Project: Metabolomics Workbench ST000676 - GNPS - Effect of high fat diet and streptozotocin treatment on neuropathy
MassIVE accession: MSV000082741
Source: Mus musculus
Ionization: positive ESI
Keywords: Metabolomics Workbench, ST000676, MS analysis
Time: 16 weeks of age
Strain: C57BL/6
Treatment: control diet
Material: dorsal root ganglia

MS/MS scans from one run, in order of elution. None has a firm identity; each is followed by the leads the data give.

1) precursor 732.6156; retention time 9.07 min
120.995:6[C3H5O3S+] 184.073:12[C9H12O4+•] 193.017:6[C6H9O5S+] 339.290:4[C21H39O3+] 373.272:4[C24H37O3+] 373.285:4 463.317:10 591.581:4 715.589:39[C42H83O6S+ loss of NH3] 732.613:100[C42H86NO6S+ (precursor)]
Annotation?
C42H86NO6S+; most likely C42H82O6S as [M+NH4]+. No structure assigned. A better scan would help confirm this.
Possible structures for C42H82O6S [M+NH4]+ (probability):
- octadecyl 3-(3-octadecoxy-3-oxopropyl)sulfonylpropanoate, CCCCCCCCCCCCCCCCCCOC(=O)CCS(=O)(=O)CCC(=O)OCCCCCCCCCCCCCCCCCC 0.23
- CC(C)CCCCCCCCCCCCCCCOC(=O)CCS(=O)(=O)CCC(=O)OCCCCCCCCCCCCCCCC(C)C (in silico) 0.04
- none of these 0.73

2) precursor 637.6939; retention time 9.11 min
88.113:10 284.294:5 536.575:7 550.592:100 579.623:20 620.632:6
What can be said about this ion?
Reads as inorganic or metal-containing ion.

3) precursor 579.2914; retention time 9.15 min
301.141:100[C16H22NaO4+] 579.293:17[C32H44NaO8+ (precursor)]
What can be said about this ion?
The ion is C32H44NaO8+. A better scan would help confirm this.

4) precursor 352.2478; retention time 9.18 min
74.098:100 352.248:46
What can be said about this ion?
The ion is C20H34NO4+. A better scan would help confirm this.

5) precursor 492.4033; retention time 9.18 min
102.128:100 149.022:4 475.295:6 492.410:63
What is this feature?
Small ions: 102.128 C6H16N+. Candidate ion formulas, none certain: C30H54NO4+, score 0.28. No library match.

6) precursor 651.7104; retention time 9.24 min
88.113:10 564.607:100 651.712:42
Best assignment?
Reads as inorganic or metal-containing ion. A better scan would help confirm this.

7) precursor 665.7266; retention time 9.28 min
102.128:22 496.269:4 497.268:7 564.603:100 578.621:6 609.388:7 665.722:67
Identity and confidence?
Small ions: 102.128 C6H16N+. Candidate ion formulas, none certain: C44H93N2O+, score 0.28. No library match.

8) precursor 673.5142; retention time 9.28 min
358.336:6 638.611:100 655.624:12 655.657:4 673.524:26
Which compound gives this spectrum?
Reads as inorganic or metal-containing ion. A better scan would help confirm this.

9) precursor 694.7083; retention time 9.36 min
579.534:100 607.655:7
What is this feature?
Reads as inorganic or metal-containing ion.

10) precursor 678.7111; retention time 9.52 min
284.293:3[C18H38NO+] 340.360:2 480.551:9[C33H70N+] 591.633:5 620.672:7[C42H86NO+ loss of C3H6O] 643.637:5 660.702:17[C45H90NO+ loss of H2O] 661.464:3 661.664:2 678.711:100[C45H92NO2+ (precursor)]
Annotation?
Ion formula probably C45H92NO2+.

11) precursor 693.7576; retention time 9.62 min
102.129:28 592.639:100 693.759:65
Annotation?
Reads as inorganic or metal-containing ion.

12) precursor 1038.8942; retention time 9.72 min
602.585:14[C40H76NO2+] 620.596:11[C40H78NO3+] 1020.880:100[C62H118NO9+ loss of H2O] 1038.879:52[C62H120NO10+ (precursor)]
Identity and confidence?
C62H120NO10+; most likely C62H119NO10 as [M+H]+. No structure assigned. Class: Sphingolipids.
Possible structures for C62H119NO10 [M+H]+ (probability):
- CCCCCCCCCCCCCC=CC(O)C(COC1OC(CO)C(O)C(O)C1OC(=O)CCCCCCCCCCCCCCC)NC(=O)C(O)CCCCCCCCCCCCCCCCCCCC 0.30
- CCCCCCCCCCCC=CC(O)C(COC1OC(CO)C(O)C(O)C1OC(=O)CCCCCCCCCCCCCCC)NC(=O)C(O)CCCCCCCCCCCCCCCCCCCCCC 0.06
- none of these 0.64

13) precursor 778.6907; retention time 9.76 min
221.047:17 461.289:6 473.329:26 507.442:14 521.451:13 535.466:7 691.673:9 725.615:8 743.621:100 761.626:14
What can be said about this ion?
The ion is C48H92NO6+. A better scan would help confirm this.

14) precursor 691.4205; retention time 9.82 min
301.140:29[C16H22NaO4+] 413.266:100 691.414:33[C40H60NaO8+ (precursor)]
Which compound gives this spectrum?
Ion formula probably C40H60NaO8+. A better scan would help confirm this.

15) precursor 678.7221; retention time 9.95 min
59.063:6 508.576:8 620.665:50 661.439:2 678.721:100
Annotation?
Reads as inorganic or metal-containing ion.
